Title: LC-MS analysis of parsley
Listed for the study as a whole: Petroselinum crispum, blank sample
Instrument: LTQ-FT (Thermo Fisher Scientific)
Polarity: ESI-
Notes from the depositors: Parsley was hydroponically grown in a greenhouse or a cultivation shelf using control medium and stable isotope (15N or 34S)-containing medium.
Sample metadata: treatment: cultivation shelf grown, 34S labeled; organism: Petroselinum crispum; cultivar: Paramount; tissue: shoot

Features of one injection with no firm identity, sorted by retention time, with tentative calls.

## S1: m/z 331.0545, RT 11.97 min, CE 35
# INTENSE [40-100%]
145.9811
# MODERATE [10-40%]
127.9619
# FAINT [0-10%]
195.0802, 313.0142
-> Reads as inorganic or metal-containing ion.

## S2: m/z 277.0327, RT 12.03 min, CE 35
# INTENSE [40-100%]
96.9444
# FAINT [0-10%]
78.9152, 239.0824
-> Reads as inorganic or metal-containing ion.

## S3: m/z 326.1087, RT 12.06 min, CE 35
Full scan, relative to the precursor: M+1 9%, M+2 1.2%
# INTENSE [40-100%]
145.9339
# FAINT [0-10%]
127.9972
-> Ranked ion formulas (unconfirmed): C17H22Cl2NO- 0.29. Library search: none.

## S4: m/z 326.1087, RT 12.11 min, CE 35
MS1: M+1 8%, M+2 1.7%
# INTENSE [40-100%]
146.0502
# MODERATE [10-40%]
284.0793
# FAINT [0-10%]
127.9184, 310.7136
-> Ranked ion formulas (unconfirmed): C16H22ClNO2P- 0.12. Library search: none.

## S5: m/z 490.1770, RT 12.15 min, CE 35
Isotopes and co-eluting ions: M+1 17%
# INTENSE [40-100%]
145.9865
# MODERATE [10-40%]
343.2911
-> Tentative composition C22H28N5O6S-.
Annotated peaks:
  145.9865 C4H2O6-•

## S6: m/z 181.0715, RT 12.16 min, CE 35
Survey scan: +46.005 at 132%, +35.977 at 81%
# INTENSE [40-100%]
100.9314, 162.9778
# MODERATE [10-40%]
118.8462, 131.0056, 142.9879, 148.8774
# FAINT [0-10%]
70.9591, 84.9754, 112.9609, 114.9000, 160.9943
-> Tentative composition C6H13O6-. This scan alone may not settle the call. Some main peaks are unassigned, so the spectrum may be mixed.

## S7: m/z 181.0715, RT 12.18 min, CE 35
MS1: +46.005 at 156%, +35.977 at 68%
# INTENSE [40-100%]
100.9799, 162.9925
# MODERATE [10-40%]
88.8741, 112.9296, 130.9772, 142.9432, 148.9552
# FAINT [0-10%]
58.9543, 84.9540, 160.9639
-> Tentative composition C6H13O6-. Some main peaks are unassigned, so the spectrum may be mixed.

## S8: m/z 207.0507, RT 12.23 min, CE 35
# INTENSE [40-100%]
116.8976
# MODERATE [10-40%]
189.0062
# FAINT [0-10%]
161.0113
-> Tentative composition C7H11O7-. This ion alone may not settle the call. Some main peaks are unassigned, so the spectrum may be mixed.

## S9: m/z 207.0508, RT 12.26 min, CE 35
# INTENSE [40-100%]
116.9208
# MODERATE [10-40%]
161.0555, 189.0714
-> Tentative composition C7H11O7-. This ion alone may not settle the call. Some main peaks are unassigned, so the spectrum may be mixed.

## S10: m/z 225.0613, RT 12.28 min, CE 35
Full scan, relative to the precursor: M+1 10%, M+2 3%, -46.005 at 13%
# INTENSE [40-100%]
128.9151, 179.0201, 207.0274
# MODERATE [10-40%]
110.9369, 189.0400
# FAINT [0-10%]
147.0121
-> Ion formula C7H13O8-; adduct and structure open. This scan alone may not settle the call. Some main peaks are unassigned, so the spectrum may be mixed.

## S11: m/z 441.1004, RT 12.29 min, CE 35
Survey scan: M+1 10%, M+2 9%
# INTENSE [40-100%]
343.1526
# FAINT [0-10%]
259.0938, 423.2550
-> Ranked ion formulas (unconfirmed): C15H25N2O9S2- 0.34. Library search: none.

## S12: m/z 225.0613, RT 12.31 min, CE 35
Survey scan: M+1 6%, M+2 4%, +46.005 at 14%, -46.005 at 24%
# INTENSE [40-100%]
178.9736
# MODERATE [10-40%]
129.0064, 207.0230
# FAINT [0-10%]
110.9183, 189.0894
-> Tentative composition C7H13O8-. Some main peaks are unassigned, so the spectrum may be mixed.

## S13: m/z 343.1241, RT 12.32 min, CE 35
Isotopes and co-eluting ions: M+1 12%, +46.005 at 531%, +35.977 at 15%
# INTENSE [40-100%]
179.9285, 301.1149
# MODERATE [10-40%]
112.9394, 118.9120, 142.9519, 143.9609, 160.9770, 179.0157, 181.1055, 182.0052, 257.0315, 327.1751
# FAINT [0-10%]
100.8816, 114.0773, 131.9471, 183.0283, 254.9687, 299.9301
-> Tentative composition C12H23O11-. Some main peaks are unassigned, so the spectrum may be mixed.

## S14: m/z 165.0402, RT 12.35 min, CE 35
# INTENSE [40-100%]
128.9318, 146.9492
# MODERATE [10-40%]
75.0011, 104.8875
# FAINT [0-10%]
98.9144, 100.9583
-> Tentative composition C5H9O6-. Some main peaks are unassigned, so the spectrum may be mixed.

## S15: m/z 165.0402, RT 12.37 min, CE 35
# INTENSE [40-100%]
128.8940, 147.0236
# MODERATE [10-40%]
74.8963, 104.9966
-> Tentative composition C5H9O6-. Some main peaks are unassigned, so the spectrum may be mixed.

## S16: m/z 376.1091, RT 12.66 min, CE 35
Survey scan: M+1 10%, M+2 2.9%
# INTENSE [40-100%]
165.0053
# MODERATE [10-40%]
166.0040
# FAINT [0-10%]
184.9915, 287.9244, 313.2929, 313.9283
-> No confident formula. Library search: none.

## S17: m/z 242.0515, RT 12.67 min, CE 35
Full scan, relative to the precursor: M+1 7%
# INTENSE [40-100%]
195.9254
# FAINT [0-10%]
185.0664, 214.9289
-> Reads as inorganic or metal-containing ion.

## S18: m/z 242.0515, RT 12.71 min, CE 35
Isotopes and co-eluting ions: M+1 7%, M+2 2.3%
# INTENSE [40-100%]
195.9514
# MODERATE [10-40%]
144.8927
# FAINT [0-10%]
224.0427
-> Reads as inorganic or metal-containing ion.

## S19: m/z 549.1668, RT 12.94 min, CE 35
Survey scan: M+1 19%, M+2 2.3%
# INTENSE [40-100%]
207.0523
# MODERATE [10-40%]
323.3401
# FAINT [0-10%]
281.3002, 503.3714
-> Tentative composition C19H33O18-. This scan alone may not settle the call.

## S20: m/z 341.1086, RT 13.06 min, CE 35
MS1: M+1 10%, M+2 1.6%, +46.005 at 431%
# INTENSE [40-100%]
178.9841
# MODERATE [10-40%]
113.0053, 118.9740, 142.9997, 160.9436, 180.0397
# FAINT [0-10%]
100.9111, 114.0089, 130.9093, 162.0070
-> Tentative composition C12H21O11-.

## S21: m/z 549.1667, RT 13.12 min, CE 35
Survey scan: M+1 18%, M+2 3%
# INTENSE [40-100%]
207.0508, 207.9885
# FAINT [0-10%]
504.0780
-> Tentative composition C19H33O18-.
Annotated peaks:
  207.0508 C7H11O7-

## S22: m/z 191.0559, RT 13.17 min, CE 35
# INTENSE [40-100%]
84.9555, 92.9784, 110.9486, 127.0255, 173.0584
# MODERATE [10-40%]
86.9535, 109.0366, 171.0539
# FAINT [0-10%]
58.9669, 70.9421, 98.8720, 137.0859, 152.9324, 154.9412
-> Tentative composition C7H11O6-. Some main peaks are unassigned, so the spectrum may be mixed. The spectrum may be mixed.

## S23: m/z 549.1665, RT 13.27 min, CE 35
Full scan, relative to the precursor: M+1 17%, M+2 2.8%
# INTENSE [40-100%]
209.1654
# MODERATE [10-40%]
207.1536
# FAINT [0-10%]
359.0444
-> Tentative composition C19H33O18-. This scan alone may not settle the call. Some main peaks are unassigned, so the spectrum may be mixed.

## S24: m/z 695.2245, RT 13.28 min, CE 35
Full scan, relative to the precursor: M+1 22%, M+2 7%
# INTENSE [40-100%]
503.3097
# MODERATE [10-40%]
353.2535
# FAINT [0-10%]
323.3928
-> Tentative composition C25H43O22-. This scan alone may not settle the call. Some main peaks are unassigned, so the spectrum may be mixed.

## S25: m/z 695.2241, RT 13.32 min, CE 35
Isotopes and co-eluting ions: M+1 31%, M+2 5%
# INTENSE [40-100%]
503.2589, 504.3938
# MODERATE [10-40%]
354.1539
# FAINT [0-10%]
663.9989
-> Tentative composition C25H43O22-. This scan alone may not settle the call. Some main peaks are unassigned, so the spectrum may be mixed.
